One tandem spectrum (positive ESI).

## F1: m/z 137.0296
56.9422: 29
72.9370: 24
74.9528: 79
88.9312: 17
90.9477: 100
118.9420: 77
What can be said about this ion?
Reads as inorganic or metal-containing ion. RT 1.4 min.

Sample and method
Species: Mus musculus
MS platform: Q Exactive HF
Run details: material: pancreatic islets
Project: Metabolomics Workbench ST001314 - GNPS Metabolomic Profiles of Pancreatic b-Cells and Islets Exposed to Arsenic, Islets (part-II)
